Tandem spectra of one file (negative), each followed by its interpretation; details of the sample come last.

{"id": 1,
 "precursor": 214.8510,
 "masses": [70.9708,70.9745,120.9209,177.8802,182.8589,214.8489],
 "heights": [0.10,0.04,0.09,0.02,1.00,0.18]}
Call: Reads as inorganic or metal-containing ion. A better scan would help confirm this. The spectrum may be mixed. Retention time: 33.6 min. CE 21.5.

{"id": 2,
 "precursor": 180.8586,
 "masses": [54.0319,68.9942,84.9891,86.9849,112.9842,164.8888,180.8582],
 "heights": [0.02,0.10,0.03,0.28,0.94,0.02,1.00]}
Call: Reads as inorganic or metal-containing ion. The spectrum may be mixed. Retention time: 33.6 min. CE 21.5.

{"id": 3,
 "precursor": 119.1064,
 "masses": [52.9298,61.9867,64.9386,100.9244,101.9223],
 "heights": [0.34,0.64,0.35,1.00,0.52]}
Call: Reads as inorganic or metal-containing ion. A better scan would help confirm this. The spectrum may be mixed. Retention time: 33.6 min. CE 21.5.

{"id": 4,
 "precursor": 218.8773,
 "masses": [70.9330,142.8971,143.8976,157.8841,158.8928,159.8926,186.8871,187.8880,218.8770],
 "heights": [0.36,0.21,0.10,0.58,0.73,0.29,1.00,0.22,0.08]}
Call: Reads as inorganic or metal-containing ion. Retention time: 33.7 min. CE 21.5.

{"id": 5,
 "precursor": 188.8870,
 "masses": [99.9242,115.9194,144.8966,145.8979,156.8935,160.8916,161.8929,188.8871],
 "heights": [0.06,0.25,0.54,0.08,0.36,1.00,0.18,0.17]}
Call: Reads as inorganic or metal-containing ion. Retention time: 33.7 min. CE 21.5.

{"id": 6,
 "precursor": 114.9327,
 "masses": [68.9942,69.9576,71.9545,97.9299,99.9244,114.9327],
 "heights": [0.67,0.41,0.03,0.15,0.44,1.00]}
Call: Reads as inorganic or metal-containing ion. The spectrum may be mixed. Retention time: 33.7 min. CE 21.5.

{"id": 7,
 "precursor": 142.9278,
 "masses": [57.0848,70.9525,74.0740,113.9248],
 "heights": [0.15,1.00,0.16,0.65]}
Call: Reads as inorganic or metal-containing ion. Retention time: 33.6 min. CE 21.5.

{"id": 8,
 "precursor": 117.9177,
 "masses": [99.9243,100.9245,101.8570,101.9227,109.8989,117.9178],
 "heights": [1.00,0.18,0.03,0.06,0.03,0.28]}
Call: Reads as inorganic or metal-containing ion. A better scan would help confirm this. The spectrum may be mixed. Retention time: 33.7 min. CE 21.5.

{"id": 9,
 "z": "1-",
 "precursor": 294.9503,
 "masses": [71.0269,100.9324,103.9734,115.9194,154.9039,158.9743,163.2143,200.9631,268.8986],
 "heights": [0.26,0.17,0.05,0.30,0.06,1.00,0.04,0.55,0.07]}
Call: Reads as inorganic or metal-containing ion. Retention time: 33.6 min. CE 21.5.

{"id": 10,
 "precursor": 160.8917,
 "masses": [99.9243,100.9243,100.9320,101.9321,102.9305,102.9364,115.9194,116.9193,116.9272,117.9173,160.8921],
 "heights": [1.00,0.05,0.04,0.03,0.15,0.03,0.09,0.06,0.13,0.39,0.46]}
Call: Reads as inorganic or metal-containing ion. The spectrum may be mixed. Retention time: 33.7 min. CE 21.5.

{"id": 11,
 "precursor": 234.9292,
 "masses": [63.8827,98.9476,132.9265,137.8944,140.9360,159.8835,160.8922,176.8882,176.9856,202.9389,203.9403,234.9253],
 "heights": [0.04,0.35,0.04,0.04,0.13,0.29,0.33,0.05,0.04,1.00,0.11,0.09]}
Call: Reads as inorganic or metal-containing ion. Retention time: 33.6 min. CE 21.5.

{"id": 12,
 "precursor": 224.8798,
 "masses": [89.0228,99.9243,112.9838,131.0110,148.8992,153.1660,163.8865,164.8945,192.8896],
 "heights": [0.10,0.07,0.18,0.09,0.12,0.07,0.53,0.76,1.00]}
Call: Reads as inorganic or metal-containing ion. Retention time: 33.6 min. CE 21.5.

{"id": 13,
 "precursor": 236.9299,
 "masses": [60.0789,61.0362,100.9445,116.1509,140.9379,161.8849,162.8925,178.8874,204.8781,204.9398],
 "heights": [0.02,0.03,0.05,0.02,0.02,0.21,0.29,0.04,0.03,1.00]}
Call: Reads as inorganic or metal-containing ion. Retention time: 33.7 min. CE 21.5.

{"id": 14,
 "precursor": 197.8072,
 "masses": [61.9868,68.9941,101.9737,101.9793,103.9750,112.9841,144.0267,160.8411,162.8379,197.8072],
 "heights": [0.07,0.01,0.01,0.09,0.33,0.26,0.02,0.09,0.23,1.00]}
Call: Reads as inorganic or metal-containing ion. The spectrum may be mixed. Retention time: 33.6 min. CE 21.5.

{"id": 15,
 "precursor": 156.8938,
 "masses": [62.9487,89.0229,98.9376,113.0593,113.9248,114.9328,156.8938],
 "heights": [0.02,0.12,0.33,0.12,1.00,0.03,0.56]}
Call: Reads as inorganic or metal-containing ion. The spectrum may be mixed. Retention time: 33.6 min. CE 21.5.

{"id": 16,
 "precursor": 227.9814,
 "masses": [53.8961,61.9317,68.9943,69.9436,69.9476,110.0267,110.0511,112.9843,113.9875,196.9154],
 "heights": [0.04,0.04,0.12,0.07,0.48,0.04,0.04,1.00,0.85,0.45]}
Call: Reads as inorganic or metal-containing ion. Retention time: 33.6 min. CE 21.5.

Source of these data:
Sample origin: Solanum lycopersicum
MS platform: Thermo Q Exactive Plus Orbitrap
Strain: Moneymaker
Method: C30 reversed phase, negative mode
Material: roots
Extract: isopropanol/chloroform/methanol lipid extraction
Treatment: control (no waterlogging)
Run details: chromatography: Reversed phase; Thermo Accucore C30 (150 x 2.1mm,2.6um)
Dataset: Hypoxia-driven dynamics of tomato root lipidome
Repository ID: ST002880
